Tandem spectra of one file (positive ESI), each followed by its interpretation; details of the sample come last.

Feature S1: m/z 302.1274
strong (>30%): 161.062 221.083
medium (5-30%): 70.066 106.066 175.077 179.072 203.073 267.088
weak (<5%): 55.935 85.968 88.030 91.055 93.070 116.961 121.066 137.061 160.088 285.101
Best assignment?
By mass alone: 106.066 C7H8N+, 70.066 C4H8N+. Candidate ion formulas, none certain: C13H21ClN3O3+, score 0.15. It comes off at 238 s.

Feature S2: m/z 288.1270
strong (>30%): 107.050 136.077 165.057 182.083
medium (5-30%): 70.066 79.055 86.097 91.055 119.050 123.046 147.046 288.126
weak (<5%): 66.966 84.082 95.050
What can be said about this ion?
By mass alone: 107.050 C7H7O+, 91.055 C7H7+, 86.097 C5H12N+, 79.055 C6H7+, 70.066 C4H8N+. It comes off at 213 s.

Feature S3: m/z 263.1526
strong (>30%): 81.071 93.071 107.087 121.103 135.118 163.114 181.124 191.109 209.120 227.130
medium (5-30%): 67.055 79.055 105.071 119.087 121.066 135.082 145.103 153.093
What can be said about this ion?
Neutral losses: 2 H2O to 227.130, 3 H2O to 209.120. By mass alone: 135.118 C10H15+, 121.103 C9H13+, 107.087 C8H11+, 105.071 C8H9+, 93.071 C7H9+, 81.071 C6H9+, 79.055 C6H7+, 67.055 C5H7+. It comes off at 244 s.

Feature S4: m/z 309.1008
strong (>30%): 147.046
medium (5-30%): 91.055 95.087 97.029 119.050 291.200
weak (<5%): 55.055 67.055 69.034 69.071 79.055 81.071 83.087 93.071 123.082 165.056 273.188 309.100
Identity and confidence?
Neutral losses: C6H10O5 to 147.046. By mass alone: 97.029 C5H5O2+, 95.087 C7H11+, 91.055 C7H7+. Candidate ion formulas, none certain: C15H18ClN2O3+, score 0.15. It comes off at 280 s.

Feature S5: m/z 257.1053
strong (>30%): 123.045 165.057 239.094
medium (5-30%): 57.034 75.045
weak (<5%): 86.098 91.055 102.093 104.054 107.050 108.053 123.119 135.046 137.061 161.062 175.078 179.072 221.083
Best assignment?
Neutral losses: H2O to 239.094. Candidate ion formulas, none certain: C12H18ClN2O2+, score 0.55; C11H18N2O3P+, score 0.10. If right, neutral C12H17ClN2O2, [M+H]+. Assuming C12H18ClN2O2+: peaks explained: 239.094 C12H16ClN2O+, 221.083 C12H14ClN2+, 123.045 C7H7O2+, 75.045 C3H7O2+, 57.034 C3H5O+. It comes off at 221 s.

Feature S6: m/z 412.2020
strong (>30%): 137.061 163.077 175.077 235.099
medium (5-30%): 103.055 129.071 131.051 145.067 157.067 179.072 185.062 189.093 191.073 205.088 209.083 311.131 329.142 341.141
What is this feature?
By mass alone: 103.055 C8H7+. It comes off at 233 s.

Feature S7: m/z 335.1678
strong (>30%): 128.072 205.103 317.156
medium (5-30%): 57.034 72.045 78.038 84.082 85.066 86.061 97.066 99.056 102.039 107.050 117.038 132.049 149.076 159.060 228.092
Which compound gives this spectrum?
Best ion formula, uncertain: C18H24NO5+. The selected precursor is its M+1 isotope peak. It comes off at 265 s.

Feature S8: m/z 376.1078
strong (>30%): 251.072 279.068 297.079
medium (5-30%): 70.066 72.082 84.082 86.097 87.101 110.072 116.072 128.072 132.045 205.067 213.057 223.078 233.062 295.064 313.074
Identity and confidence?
By mass alone: 128.072 C6H10NO2+, 116.072 C5H10NO2+, 86.097 C5H12N+, 84.082 C5H10N+, 72.082 C4H10N+, 70.066 C4H8N+. Often a marker: 86.097 (leucine or isoleucine immonium), 84.082 (lysine or pipecolate immonium), 70.066 (proline immonium); isomers are possible. Candidate ion formulas, none certain: C15H22NO8S+, score 0.17. It comes off at 211 s.

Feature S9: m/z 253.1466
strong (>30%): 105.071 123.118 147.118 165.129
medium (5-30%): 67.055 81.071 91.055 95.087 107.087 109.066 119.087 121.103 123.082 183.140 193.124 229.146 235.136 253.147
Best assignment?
Composition C14H21O4+; not identified further. Much of the strong signal is not assigned to this ion. It comes off at 299 s.

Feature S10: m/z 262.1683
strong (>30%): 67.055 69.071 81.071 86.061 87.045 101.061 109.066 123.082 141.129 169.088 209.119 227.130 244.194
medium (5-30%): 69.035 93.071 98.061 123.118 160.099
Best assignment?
Best ion formula, uncertain: C12H24NO5+. It comes off at 242 s.
Annotated peaks: 67.055 = C5H7+ loss of C7H17NO5; 69.035 = C4H5O+ loss of C8H19NO4; 69.071 = C5H9+ loss of C7H15NO5; 81.071 = C6H9+ loss of C6H15NO5; 87.045 = C4H7O2+ loss of C8H17NO3; 93.071 = C7H9+ loss of C5H15NO5; 101.061 = C5H9O2+ loss of C7H15NO3; 109.066 = C7H9O+ loss of C5H15NO4; 123.082 = C8H11O+ loss of C4H13NO4; 123.118 = C9H15+ loss of C3H9NO5; 141.129 = C9H17O+ loss of C3H7NO4

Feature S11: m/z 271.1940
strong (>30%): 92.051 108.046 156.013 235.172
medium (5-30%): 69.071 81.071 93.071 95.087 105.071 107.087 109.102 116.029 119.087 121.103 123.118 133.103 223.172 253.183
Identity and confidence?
Neutral losses: 2 H2O to 235.172. By mass alone: 123.118 C9H15+, 121.103 C9H13+, 109.102 C8H13+, 107.087 C8H11+, 95.087 C7H11+, 93.071 C7H9+, 92.051 C6H6N+, 81.071 C6H9+, 69.071 C5H9+. It comes off at 245 s.

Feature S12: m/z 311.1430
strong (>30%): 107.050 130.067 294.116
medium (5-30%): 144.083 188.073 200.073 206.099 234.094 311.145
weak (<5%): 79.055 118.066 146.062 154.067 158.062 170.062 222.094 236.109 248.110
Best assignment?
Best ion formula, uncertain: C23H19O+. May be an in-source fragment. Much of the strong signal is not assigned to this ion. It comes off at 272 s.

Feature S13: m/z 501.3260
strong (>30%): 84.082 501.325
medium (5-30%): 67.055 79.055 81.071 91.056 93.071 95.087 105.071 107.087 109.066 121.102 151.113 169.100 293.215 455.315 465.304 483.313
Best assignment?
Neutral losses: H2O to 483.313. By mass alone: 151.113 C10H15O+, 121.102 C9H13+, 109.066 C7H9O+, 107.087 C8H11+, 105.071 C8H9+, 95.087 C7H11+, 93.071 C7H9+, 91.056 C7H7+, 84.082 C5H10N+, 81.071 C6H9+, 79.055 C6H7+, 67.055 C5H7+. Often a marker: 84.082 (lysine or pipecolate immonium); isomers are possible. It comes off at 318 s.

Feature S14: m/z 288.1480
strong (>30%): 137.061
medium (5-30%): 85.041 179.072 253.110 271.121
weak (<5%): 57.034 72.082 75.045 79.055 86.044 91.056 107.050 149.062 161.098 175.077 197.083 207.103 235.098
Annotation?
By mass alone: 85.041 C3H5N2O+. Candidate ion formulas, none certain: C13H23ClN3O2+, score 0.08; C12H23N3O3P+, score 0.08. It comes off at 233 s.

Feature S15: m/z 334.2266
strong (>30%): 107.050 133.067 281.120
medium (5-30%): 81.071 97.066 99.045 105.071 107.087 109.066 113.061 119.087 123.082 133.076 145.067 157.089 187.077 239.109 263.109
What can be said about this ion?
By mass alone: 113.061 C6H9O2+, 109.066 C7H9O+, 107.087 C8H11+, 107.050 C7H7O+, 99.045 C5H7O2+, 97.066 C6H9O+, 81.071 C6H9+. It comes off at 273 s.

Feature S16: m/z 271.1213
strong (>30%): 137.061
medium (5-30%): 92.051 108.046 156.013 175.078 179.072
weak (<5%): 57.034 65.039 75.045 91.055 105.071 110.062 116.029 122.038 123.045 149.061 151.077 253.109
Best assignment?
By mass alone: 108.046 C6H6NO+, 92.051 C6H6N+. Candidate ion formulas, none certain: C13H20ClN2O2+, score 0.39; C12H20N2O3P+, score 0.10. It comes off at 232 s.

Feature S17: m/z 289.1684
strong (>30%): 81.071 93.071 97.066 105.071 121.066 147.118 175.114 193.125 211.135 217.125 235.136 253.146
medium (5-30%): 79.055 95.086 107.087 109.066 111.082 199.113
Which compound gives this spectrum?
Ion C14H25O6+, likely [M+H]+ of C14H24O6; structure open. It comes off at 276 s.
Annotated peaks: 79.055 = C6H7+; 81.071 = C6H9+; 93.071 = C7H9+ loss of C7H16O6; 95.086 = C7H11+ loss of C7H14O6; 97.066 = C6H9O+ loss of C8H16O5; 105.071 = C8H9+ loss of C6H16O6; 107.087 = C8H11+ loss of C6H14O6; 109.066 = C7H9O+ loss of C7H16O5; 111.082 = C7H11O+ loss of C7H14O5; 121.066 = C8H9O+ loss of C6H16O5; 199.113 = C14H15O+ loss of H10O5; 253.146 = C14H21O4+ loss of 2 H2O
Chance of each structure for C14H24O6 [M+H]+: 3,10-dihydroxy-4,9-dimethyldodec-6-enedioic acid, CC(CC=CCC(C)C(O)CC(=O)O)C(O)CC(=O)O (0.30); other (0.70)

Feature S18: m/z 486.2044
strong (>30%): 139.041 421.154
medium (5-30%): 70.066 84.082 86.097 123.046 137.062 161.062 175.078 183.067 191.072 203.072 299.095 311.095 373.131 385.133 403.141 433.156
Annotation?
By mass alone: 86.097 C5H12N+, 84.082 C5H10N+, 70.066 C4H8N+. Often a marker: 70.066 (proline immonium); isomers are possible. It comes off at 215 s.

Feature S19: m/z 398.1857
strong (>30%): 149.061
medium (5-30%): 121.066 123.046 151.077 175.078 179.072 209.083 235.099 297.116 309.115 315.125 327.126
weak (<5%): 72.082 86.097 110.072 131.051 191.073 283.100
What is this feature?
Best ion formula, uncertain: C19H28NO8+. This scan alone may not settle the call. Much of the strong signal is not assigned to this ion. It comes off at 197 s.

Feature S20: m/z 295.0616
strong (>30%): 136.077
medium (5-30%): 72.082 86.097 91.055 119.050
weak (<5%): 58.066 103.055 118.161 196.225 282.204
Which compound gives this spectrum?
By mass alone: 91.055 C7H7+, 86.097 C5H12N+, 72.082 C4H10N+. Often a marker: 91.055 (benzyl or tropylium); isomers are possible. Candidate ion formulas, none certain: C17H12ClN2O+, score 0.10. It comes off at 220 s.

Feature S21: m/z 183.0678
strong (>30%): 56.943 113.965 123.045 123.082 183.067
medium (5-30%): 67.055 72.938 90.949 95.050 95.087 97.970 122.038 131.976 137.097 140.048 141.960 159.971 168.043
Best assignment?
Neutral losses: C2H4O2 to 123.045. By mass alone: 123.082 C8H11O+, 95.087 C7H11+, 95.050 C6H7O+, 67.055 C5H7+. It comes off at 251 s.

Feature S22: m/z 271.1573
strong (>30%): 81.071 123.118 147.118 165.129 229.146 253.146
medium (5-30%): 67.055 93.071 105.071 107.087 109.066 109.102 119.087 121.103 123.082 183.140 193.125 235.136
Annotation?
Neutral losses: H2O to 253.146, 2 H2O to 235.136, C2H2O to 229.146. By mass alone: 123.118 C9H15+, 123.082 C8H11O+, 121.103 C9H13+, 119.087 C9H11+, 109.102 C8H13+, 109.066 C7H9O+, 107.087 C8H11+, 105.071 C8H9+, 93.071 C7H9+, 81.071 C6H9+, 67.055 C5H7+. Candidate ion formulas, none certain: C13H24N2O2P+, score 0.10. It comes off at 300 s.

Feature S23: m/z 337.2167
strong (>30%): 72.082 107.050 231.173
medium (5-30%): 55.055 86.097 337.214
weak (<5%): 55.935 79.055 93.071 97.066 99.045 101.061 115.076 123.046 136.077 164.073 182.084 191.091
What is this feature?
Best ion formula, uncertain: C21H30NaO2+. This ion alone may not settle the call. Much of the strong signal is not assigned to this ion. It comes off at 270 s.

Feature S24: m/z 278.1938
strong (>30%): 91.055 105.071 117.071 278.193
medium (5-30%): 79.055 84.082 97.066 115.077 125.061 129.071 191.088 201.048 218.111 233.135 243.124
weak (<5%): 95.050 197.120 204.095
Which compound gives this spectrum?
Ion C17H28NS+, likely [M+H]+ of C17H27NS; structure open. It comes off at 273 s.
Annotated peaks: 79.055 = C6H7+ loss of C11H21NS; 84.082 = C5H10N+ loss of C12H18S; 91.055 = C7H7+ loss of C10H21NS; 105.071 = C8H9+ loss of C9H19NS; 117.071 = C9H9+ loss of C8H19NS; 129.071 = C10H9+ loss of C7H19NS; 191.088 = C12H15S+ loss of C5H13N; 233.135 = C15H21S+ loss of C2H7N; 278.193 = precursor

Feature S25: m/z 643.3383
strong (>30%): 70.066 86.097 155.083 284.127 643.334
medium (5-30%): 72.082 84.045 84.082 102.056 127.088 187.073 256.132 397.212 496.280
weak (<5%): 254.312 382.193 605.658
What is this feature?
By mass alone: 127.088 C6H11N2O+, 102.056 C4H8NO2+, 86.097 C5H12N+, 84.082 C5H10N+, 84.045 C4H6NO+, 72.082 C4H10N+, 70.066 C4H8N+. Often a marker: 86.097 (leucine or isoleucine immonium), 70.066 (proline immonium); isomers are possible. It comes off at 218 s.

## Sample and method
Organism: Mus musculus
Acquired on: Q Exactive
Title: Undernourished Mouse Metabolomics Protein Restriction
